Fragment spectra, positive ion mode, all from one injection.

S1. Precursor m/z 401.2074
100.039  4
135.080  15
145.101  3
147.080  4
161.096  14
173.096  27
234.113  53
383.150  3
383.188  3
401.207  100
Likely formula C22H28N2O5 ([M+H]+, ion C22H29N2O5+). It comes off at 6.3 min.
Candidates for C22H28N2O5 [M+H]+, with the chance of each: CC(Cc1ccc(OCC2CNC(=O)O2)cc1)NCC(O)COc1ccccc1 (in silico), p=0.20; other, p=0.80

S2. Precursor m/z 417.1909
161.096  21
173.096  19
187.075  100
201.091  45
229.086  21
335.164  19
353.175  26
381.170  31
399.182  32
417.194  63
Mass differences fit 2 H2O to 381.170, CH2O2 + H2O to 353.175. No confident formula. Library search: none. It comes off at 6.3 min.

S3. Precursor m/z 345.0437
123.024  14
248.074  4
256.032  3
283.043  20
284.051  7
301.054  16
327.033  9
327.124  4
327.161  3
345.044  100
Mass differences fit H2O to 327.033, CO2 to 301.054. Likely formula C17H10ClFN2O3 ([M+H]+, ion C17H11ClFN2O3+). It comes off at 6.3 min.
Candidates for C17H10ClFN2O3 [M+H]+, with the chance of each: O=C(c1ccccc1F)c1cc(Cl)ccc1-n1cncc1C(=O)O (in silico), p=0.06; O=C(c1ccccc1F)c1cc(Cl)ccc1-n1ccnc1C(=O)O (in silico), p=0.05; other, p=0.89

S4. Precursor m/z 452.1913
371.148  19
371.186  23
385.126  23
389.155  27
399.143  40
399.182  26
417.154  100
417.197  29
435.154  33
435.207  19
Mass differences fit H2O + NH3 to 417.154. No confident formula. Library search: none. It comes off at 6.3 min.

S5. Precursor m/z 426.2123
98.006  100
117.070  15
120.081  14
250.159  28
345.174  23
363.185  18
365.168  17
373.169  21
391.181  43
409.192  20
Ion formula probably C21H32NO8+. Another ion of the same compound would help confirm this. Some main peaks are unassigned, so the spectrum may be mixed. It comes off at 6.3 min.

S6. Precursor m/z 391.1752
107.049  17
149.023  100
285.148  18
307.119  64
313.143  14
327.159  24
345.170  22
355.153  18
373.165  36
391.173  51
Mass differences fit H2O to 373.165, 2 H2O to 355.153, CH2O2 to 345.170, CH2O2 + H2O to 327.159. Likely formula C21H26O7 ([M+H]+, ion C21H27O7+). It comes off at 6.3 min.

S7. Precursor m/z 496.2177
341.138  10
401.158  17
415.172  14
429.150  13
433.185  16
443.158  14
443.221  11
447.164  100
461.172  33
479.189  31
Likely formula C24H30O10 ([M+NH4]+, ion C24H34NO10+). It comes off at 6.4 min.

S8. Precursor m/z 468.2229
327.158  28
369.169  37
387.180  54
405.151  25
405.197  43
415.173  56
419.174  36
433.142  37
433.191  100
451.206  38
Ion formula C23H34NO9+; adduct and structure open. A better scan would help confirm this. It comes off at 6.4 min.

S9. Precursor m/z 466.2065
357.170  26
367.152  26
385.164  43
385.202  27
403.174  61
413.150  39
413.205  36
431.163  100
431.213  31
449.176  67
Ion formula C23H32NO9+; adduct and structure open. It comes off at 6.4 min.

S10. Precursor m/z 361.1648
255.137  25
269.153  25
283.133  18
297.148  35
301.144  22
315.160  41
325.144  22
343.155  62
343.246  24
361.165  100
Mass differences fit H2O to 343.155, 2 H2O to 325.144, CH2O2 to 315.160, CH2O2 + H2O to 297.148. Likely formula C20H24O6 ([M+H]+, ion C20H25O6+). It comes off at 6.4 min.

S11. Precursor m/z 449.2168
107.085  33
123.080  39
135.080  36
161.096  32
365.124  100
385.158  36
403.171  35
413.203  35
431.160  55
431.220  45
Small ions: 135.080 C9H11O+, 123.080 C8H11O+, 107.085 C8H11+. No confident formula. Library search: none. It comes off at 6.4 min.

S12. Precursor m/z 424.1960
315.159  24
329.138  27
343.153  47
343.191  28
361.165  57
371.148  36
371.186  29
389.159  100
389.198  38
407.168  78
Mass differences fit H2O + NH3 to 389.159. Likely formula C21H26O8 ([M+NH4]+, ion C21H30NO8+). It comes off at 6.4 min.

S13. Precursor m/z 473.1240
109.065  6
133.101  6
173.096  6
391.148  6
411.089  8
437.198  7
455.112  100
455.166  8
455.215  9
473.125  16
Mass differences fit H2O to 455.112. Small ions: 133.101 C10H13+, 109.065 C7H9O+. Candidate ion formulas, none certain: C27H21O8+ (score 0.71, explains 76%); C22H26NaO8S+ (score 0.13, explains 81%). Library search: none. It comes off at 6.4 min.

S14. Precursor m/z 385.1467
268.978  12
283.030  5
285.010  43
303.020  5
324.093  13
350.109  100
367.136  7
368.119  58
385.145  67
Ion formula probably C16H26NaO9+. Another ion of the same compound would help confirm this. It comes off at 6.5 min.

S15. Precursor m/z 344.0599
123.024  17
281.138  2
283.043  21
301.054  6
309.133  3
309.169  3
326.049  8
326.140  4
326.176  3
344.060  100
Mass differences fit H2O to 326.049, HNCO to 301.054. No confident formula. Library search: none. It comes off at 6.5 min.

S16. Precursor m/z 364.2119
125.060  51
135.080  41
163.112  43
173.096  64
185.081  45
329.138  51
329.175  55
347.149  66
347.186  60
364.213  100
Mass differences fit NH3 to 347.186, H2O + NH3 to 329.175. Ion formula C20H30NO5+; adduct and structure open. It comes off at 6.5 min.

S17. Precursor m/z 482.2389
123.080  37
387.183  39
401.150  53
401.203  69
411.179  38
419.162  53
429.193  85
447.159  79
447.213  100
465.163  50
Ion formula C24H36NO9+; adduct and structure open. It comes off at 6.6 min.

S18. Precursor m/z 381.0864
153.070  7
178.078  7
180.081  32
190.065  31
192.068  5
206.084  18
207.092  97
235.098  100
[M+H]+ of C18H13ClN6O2; a weak lead is O=C(O)c1c(Cl)ncn1Cc1ccc(-c2ccccc2-c2nn[nH]n2)cc1 or something close to it. It comes off at 6.6 min.
Candidates for C18H13ClN6O2 [M+H]+, with the chance of each: O=C(O)c1c(Cl)ncn1Cc1ccc(-c2ccccc2-c2nn[nH]n2)cc1, p=0.18; O=c1[nH]c(=O)n(Cc2ccc(-c3ccccc3-c3nn[nH]n3)cc2)cc1Cl (in silico), p=0.03; other, p=0.79

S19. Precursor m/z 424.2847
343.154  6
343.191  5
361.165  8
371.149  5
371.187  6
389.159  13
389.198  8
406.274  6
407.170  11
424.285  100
Mass differences fit H2O to 406.274. No confident formula. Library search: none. It comes off at 6.6 min.

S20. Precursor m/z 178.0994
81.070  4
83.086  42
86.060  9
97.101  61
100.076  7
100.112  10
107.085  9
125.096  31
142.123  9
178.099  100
Mass differences fit HCl to 142.123. [M+H]+ of C8H16ClNO; best candidate, uncertain: 8-chlorooctanamide, NC(=O)CCCCCCCCl. It comes off at 6.6 min.
Candidates for C8H16ClNO [M+H]+, with the chance of each: 8-chlorooctanamide, NC(=O)CCCCCCCCl, p=0.64; other, p=0.36

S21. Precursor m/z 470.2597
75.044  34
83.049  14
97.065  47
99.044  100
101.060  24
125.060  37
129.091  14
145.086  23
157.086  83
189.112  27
Likely formula C20H36O11 ([M+NH4]+, ion C20H40NO11+). It comes off at 6.6 min.
Candidates for C20H36O11 [M+NH4]+, with the chance of each: COC1OC(C)C(OC)C(C)(OC2OC(CO)C(OC)C(OC)C2OC(C)=O)C1OC, p=0.10; other, p=0.90

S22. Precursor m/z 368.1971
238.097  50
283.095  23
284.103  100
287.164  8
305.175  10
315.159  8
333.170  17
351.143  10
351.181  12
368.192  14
Ion formula probably C21H26N3O3+. It comes off at 6.7 min.

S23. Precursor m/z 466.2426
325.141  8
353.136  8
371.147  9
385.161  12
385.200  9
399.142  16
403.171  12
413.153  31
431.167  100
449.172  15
Ion formula probably C24H36NO8+. A better scan would help confirm this. Some main peaks are unassigned, so the spectrum may be mixed. It comes off at 6.7 min.

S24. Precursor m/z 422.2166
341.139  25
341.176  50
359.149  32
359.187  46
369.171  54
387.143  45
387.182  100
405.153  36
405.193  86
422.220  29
No confident formula. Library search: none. It comes off at 6.7 min.

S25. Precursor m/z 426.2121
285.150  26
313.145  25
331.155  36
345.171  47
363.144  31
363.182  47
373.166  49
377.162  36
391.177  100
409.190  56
Likely formula C21H28O8 ([M+NH4]+, ion C21H32NO8+). It comes off at 6.7 min.

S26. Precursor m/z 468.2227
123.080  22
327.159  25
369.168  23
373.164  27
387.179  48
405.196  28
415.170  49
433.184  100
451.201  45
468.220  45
Mass differences fit H2O + NH3 to 433.184. Likely formula C23H30O9 ([M+NH4]+, ion C23H34NO9+). It comes off at 6.8 min.

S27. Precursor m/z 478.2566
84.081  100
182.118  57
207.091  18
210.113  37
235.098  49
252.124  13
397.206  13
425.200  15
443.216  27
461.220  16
Ion formula probably C25H32N7O3+. Another ion of the same compound would help confirm this. It comes off at 6.8 min.

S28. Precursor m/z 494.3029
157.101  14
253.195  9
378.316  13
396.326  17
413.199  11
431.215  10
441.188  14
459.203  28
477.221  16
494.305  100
Mass differences fit H3PO4 to 396.326. Small ions: 157.101 C12H13+. No confident formula. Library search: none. It comes off at 6.8 min.

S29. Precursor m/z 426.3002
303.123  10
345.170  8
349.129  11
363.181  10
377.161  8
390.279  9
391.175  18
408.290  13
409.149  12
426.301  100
Mass differences fit H2O to 408.290, 2 H2O to 390.279. Likely formula C27H39NO3 ([M+H]+, ion C27H40NO3+). It comes off at 6.8 min.

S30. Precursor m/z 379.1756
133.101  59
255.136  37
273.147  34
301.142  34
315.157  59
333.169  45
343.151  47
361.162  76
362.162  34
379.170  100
Mass differences fit CH2O2 to 333.169. Small ions: 133.101 C10H13+. No confident formula. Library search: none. It comes off at 6.9 min.

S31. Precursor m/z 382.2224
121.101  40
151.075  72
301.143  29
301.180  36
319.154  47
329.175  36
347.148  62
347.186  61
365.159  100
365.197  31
Mass differences fit H2O + NH3 to 347.186. Likely formula C20H28O6 ([M+NH4]+, ion C20H32NO6+). It comes off at 6.9 min.

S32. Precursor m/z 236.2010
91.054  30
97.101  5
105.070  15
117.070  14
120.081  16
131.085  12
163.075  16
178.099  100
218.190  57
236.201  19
Mass differences fit H2O to 218.190. Likely formula C15H25NO ([M+H]+, ion C15H26NO+). Likely class: Benzene and substituted derivatives. It comes off at 6.9 min.

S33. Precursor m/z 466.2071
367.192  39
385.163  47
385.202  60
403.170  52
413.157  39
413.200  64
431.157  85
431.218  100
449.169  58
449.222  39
Likely formula C23H28O9 ([M+NH4]+, ion C23H32NO9+). It comes off at 6.9 min.

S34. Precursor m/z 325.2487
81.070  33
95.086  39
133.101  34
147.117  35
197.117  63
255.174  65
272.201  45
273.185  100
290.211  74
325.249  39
Mass differences fit H2O + NH3 to 290.211. Ion formula probably C18H33N2O3+. This spectrum alone may not be enough to confirm it. It comes off at 7.0 min.

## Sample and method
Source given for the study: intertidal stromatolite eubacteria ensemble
MS platform: Q Exactive
Preparation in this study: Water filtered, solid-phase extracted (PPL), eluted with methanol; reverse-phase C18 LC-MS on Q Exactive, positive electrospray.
Setting: stromatolite barrage pool
Material: pool water (dissolved organic matter)
Method: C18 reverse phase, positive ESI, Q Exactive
Site: S1
Dataset: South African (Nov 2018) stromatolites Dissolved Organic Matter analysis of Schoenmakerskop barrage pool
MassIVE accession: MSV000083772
